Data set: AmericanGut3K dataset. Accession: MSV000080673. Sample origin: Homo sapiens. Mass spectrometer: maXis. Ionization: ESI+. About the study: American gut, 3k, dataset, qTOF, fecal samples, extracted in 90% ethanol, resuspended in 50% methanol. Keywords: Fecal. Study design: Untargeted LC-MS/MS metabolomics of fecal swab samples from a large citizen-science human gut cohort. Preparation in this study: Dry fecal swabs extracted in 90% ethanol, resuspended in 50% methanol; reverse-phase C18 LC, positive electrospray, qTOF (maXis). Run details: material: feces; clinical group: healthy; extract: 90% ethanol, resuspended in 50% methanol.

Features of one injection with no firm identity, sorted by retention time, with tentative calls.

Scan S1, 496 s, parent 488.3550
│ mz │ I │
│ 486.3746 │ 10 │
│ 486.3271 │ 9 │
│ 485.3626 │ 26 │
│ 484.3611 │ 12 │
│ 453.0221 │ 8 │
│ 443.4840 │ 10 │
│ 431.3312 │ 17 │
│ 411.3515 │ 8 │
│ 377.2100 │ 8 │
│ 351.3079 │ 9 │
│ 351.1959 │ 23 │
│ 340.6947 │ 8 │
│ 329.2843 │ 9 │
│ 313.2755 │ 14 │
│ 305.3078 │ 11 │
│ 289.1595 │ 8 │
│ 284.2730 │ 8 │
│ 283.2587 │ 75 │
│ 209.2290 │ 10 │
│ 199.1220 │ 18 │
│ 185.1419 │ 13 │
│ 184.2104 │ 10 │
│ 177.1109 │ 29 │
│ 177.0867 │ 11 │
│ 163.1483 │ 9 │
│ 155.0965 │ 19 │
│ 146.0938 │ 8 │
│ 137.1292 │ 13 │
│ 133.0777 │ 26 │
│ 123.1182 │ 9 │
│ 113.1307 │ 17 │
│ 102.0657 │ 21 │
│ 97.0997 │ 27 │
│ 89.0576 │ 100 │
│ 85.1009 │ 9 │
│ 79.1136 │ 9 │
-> Tentative composition C26H50NO7+. This scan alone may not settle the call. Much of the strong signal is not assigned to this ion.

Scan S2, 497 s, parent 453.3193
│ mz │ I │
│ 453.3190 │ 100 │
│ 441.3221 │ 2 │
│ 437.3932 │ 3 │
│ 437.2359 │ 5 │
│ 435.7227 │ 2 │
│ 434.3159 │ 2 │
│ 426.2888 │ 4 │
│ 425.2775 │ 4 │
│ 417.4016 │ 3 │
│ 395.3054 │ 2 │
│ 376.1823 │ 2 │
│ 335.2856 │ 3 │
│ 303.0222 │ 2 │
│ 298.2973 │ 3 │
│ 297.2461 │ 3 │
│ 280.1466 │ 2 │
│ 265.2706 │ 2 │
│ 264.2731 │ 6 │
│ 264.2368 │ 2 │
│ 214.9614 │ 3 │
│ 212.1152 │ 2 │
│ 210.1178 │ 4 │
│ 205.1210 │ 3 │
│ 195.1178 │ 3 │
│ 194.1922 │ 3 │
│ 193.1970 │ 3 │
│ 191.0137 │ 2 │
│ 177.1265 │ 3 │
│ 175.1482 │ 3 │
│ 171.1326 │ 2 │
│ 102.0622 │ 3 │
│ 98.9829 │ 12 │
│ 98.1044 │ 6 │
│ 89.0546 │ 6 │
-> Tentative composition C24H46NaO6+. This scan alone may not settle the call.

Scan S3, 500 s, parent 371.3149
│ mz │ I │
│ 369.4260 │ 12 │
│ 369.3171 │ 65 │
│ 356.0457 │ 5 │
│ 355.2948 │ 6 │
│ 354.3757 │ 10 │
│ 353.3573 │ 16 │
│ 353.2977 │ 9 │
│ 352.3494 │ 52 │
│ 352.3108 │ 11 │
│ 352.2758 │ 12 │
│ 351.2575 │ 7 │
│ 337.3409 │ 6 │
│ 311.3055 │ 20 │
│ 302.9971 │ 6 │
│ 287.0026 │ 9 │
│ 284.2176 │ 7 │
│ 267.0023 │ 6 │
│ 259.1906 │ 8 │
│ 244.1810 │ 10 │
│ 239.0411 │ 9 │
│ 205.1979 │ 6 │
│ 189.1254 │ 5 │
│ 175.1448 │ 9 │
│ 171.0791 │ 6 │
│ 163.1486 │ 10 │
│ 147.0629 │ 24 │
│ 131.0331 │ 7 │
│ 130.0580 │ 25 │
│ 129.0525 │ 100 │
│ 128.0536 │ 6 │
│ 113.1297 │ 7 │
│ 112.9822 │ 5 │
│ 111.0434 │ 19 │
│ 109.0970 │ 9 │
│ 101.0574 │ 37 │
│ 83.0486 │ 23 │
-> Tentative composition C22H43O4+. Much of the strong signal is not assigned to this ion.
